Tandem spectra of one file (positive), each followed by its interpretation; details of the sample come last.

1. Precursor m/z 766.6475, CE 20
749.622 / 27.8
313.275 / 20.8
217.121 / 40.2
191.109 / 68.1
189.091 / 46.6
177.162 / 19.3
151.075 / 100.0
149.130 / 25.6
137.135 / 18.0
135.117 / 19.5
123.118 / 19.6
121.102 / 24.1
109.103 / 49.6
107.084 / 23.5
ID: Mass differences fit NH3 to 749.622. Small ions: 135.117 C10H15+. Retention time: 7.1 min.

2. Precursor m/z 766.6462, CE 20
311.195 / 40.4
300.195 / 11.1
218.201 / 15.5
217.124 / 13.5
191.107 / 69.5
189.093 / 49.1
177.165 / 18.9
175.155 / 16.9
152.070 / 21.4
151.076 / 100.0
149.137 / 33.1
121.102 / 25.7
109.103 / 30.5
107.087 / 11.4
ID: Not annotated. Retention time: 7.1 min.

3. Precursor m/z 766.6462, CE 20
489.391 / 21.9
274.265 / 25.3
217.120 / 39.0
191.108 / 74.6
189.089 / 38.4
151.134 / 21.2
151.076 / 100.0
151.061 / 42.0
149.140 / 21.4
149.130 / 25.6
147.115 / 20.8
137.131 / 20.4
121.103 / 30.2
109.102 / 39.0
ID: Small ions: 151.076 C9H11O2+, 149.140 C5H17N4O+. Retention time: 7.1 min.

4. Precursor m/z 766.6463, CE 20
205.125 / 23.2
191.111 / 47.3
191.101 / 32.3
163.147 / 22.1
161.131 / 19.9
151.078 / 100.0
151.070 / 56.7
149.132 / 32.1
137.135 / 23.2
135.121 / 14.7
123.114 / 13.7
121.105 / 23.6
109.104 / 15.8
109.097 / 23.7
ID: Ion formula probably C53H84NO2+. Some main peaks are unassigned, so the spectrum may be mixed. Retention time: 7.1 min.

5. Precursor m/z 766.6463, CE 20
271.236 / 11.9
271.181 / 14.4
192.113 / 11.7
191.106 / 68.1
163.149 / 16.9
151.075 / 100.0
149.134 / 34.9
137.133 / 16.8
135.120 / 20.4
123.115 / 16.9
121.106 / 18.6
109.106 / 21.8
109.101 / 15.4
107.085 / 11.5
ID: Small ions: 163.149 C12H19+, 137.133 C10H17+, 109.101 C8H13+. Retention time: 7.1 min.

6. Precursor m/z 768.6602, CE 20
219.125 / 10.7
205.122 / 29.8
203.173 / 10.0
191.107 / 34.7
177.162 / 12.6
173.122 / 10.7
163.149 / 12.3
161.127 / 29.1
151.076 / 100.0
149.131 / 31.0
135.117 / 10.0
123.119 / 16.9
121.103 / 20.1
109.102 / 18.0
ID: Ion formula probably C53H86NO2+. Retention time: 7.1 min.

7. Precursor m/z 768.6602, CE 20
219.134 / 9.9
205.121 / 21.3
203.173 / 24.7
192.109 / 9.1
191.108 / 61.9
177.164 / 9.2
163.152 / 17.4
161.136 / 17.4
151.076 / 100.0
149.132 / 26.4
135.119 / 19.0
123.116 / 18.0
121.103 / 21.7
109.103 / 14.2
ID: Ion formula probably C53H86NO2+. Retention time: 7.1 min.

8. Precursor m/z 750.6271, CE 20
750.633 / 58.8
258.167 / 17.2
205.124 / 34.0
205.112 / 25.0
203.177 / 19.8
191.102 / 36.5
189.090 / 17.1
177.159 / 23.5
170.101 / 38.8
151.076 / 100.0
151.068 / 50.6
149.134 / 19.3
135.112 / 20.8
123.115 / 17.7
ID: Small ions: 135.112 C5H15N2O2+. Retention time: 7.2 min.

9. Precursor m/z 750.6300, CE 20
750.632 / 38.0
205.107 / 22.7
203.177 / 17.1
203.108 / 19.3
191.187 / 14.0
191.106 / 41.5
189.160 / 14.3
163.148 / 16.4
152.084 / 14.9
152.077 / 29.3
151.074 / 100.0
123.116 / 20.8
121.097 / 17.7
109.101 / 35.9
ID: Small ions: 163.148 C12H19+, 123.116 C9H15+, 109.101 C8H13+. Retention time: 7.2 min.

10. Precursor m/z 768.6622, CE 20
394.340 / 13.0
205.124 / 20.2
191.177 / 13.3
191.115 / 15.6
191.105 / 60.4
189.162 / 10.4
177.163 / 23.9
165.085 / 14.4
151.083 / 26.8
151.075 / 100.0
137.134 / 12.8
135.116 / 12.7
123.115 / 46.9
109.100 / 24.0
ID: Ion formula probably C53H86NO2+. This scan alone may not settle the call. Retention time: 7.2 min.

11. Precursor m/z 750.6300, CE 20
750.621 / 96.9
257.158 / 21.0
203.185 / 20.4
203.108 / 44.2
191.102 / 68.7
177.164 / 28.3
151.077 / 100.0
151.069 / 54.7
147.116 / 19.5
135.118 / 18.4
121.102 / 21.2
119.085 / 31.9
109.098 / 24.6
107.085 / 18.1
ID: Small ions: 119.085 C9H11+, 107.085 C8H11+. Retention time: 7.2 min.

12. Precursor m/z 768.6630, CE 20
288.205 / 15.9
191.112 / 22.1
191.103 / 41.6
178.086 / 23.2 C10H12NO2+
177.163 / 14.5 C13H21+
171.834 / 16.8
163.156 / 22.4
152.078 / 21.0
151.076 / 100.0 C9H11O2+
151.061 / 41.6 C8H9NO2+•
149.137 / 17.2
137.125 / 18.4
123.117 / 18.9 C9H15+
121.096 / 25.8
ID: Ion formula probably C53H86NO2+. Retention time: 7.2 min.

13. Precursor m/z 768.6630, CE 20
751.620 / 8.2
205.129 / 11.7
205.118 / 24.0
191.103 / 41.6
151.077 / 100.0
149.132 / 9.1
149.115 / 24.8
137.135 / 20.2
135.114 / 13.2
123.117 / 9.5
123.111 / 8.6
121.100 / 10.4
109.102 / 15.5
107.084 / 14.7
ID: Ion formula probably C53H86NO2+. Some main peaks are unassigned, so the spectrum may be mixed. Retention time: 7.2 min.

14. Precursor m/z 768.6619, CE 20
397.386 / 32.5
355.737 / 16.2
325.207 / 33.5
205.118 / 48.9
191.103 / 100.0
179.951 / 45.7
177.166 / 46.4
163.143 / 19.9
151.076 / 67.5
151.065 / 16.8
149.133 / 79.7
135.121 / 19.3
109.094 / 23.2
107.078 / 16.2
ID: Ion formula probably C53H86NO2+. Some main peaks are unassigned, so the spectrum may be mixed. Retention time: 7.2 min.

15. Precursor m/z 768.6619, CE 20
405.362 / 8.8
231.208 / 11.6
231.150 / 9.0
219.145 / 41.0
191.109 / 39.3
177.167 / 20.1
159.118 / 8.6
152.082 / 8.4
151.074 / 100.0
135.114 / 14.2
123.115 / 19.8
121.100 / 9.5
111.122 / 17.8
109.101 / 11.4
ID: Ion formula probably C53H86NO2+. Some main peaks are unassigned, so the spectrum may be mixed. Retention time: 7.2 min.

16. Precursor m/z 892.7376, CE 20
892.748 / 83.4 C57H98NO6+ (precursor)
876.716 / 98.8 C57H96O6+•
875.697 / 97.0
600.514 / 87.0 C42H66NO+
599.517 / 52.5 C43H67O+
599.489 / 95.1 C38H65NO4+•
597.475 / 32.2 C38H63NO4+•
596.462 / 81.9 C38H62NO4+
595.465 / 100.0
594.420 / 30.8
337.280 / 30.6
259.201 / 73.0
149.133 / 31.8
107.088 / 35.7
ID: Composition C57H98NO6+; not identified further. Class: Glycerolipids. Retention time: 7.3 min.

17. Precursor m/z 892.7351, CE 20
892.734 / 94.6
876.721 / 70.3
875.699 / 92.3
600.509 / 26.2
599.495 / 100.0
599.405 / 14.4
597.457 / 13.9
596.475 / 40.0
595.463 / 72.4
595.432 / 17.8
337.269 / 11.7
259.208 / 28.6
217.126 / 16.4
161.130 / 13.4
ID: Composition C57H98NO6+; not identified further. Retention time: 7.3 min.

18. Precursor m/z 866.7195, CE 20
866.727 / 45.8 C55H96NO6+ (precursor)
850.699 / 54.7 C55H94O6+•
849.686 / 100.0
597.495 / 29.7
594.459 / 30.7
593.468 / 33.6 C35H63NO6+•
574.494 / 31.2
573.479 / 29.2 C36H63NO4+•
572.467 / 29.7 C36H62NO4+
571.481 / 99.1
571.458 / 48.4 C36H61NO4+•
259.203 / 88.3
149.132 / 45.8 C11H17+
107.086 / 42.8 C8H11+
ID: Composition C55H96NO6+; not identified further. Retention time: 7.3 min.

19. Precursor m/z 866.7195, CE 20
850.684 / 25.5
849.737 / 25.5
849.691 / 45.8 C55H93O6+ (NH3 lost)
600.511 / 54.2 C39H68O4+•
599.509 / 30.7
597.471 / 31.8 C38H63NO4+•
593.449 / 41.7
573.507 / 25.0 C34H69O6+
573.485 / 46.8 C37H65O4+
571.458 / 41.8 C36H61NO4+•
569.461 / 100.0
569.420 / 31.2 C36H57O5+
315.240 / 35.4
107.085 / 48.6 C8H11+
ID: Ion formula probably C55H96NO6+. Retention time: 7.3 min.

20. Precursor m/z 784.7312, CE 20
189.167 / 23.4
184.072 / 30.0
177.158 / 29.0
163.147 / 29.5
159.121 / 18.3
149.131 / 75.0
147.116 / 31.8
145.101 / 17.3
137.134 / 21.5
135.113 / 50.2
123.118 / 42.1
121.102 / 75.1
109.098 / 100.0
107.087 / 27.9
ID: Small ions: 145.101 C11H13+. Retention time: 7.3 min.

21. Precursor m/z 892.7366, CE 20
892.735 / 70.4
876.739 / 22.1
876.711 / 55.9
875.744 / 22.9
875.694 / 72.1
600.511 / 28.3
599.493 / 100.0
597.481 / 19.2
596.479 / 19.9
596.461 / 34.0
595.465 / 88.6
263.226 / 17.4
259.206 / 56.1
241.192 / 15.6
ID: Composition C57H98NO6+; not identified further. Retention time: 7.3 min.

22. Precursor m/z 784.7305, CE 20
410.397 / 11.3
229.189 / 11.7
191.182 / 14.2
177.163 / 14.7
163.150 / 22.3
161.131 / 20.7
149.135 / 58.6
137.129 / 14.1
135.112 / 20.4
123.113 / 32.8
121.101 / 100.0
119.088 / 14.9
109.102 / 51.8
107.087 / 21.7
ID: Small ions: 135.112 C5H15N2O2+, 109.102 C8H13+. Retention time: 7.3 min.

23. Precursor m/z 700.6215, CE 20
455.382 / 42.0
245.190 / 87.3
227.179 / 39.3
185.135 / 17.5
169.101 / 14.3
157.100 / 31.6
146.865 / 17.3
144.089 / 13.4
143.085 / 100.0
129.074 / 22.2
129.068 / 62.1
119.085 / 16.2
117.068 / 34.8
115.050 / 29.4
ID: Ion formula probably C45H82NO4+. This scan alone may not settle the call. Retention time: 7.4 min.

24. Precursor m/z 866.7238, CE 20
866.729 / 46.4 C55H96NO6+ (precursor)
849.694 / 54.2 C55H93O6+ (NH3 lost)
600.496 / 25.1 C38H66NO4+
599.513 / 100.0
572.481 / 33.2 C37H64O4+•
571.468 / 67.6 C37H63O4+
570.469 / 25.2 C33H64NO6+
570.445 / 20.6
569.472 / 38.5
569.445 / 59.2 C36H59NO4+•
281.229 / 18.0
251.910 / 37.7
216.133 / 51.0
121.103 / 21.3
ID: Ion formula probably C55H96NO6+. Retention time: 7.4 min.

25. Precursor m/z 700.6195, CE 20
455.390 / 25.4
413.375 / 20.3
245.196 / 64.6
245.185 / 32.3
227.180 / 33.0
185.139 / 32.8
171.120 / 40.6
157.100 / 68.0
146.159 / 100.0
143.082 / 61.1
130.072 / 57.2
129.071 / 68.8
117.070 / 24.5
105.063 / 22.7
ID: Ion formula probably C45H82NO4+. This scan alone may not settle the call. Some main peaks are unassigned, so the spectrum may be mixed. Retention time: 7.4 min.

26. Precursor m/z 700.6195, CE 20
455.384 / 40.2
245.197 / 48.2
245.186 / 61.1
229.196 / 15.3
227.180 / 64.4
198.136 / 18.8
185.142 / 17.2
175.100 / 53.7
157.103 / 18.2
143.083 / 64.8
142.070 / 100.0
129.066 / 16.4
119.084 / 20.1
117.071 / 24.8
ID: Ion formula probably C45H82NO4+. This scan alone may not settle the call. Some main peaks are unassigned, so the spectrum may be mixed. Retention time: 7.4 min.

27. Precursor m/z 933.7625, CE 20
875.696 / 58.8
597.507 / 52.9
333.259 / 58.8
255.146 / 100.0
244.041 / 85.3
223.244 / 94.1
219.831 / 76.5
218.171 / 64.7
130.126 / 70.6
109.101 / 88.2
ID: Composition C59H101N2O6+; not identified further. This ion alone may not settle the call. Retention time: 7.4 min.

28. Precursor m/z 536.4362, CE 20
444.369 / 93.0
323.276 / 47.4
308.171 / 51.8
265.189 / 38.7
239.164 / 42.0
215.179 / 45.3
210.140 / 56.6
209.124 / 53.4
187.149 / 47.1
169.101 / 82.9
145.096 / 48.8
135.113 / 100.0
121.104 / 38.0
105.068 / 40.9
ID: Small ions: 169.101 C13H13+, 145.096 C6H13N2O2+. Retention time: 7.4 min.

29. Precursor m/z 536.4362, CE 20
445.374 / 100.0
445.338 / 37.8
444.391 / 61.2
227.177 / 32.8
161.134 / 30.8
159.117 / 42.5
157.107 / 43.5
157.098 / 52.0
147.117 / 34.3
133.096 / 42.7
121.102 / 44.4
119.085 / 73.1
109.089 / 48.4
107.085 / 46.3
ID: Mass differences fit C3H9NO2 to 445.374. Small ions: 159.117 C12H15+, 147.117 C11H15+, 133.096 C5H13N2O2+, 107.085 C8H11+. Retention time: 7.4 min.

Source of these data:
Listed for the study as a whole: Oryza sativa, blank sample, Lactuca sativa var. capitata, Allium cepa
MS platform: Waters Xevo G2 Q-Tof
Run details: tissue: leaf, stem; organism: Glehnia littoralis
Study: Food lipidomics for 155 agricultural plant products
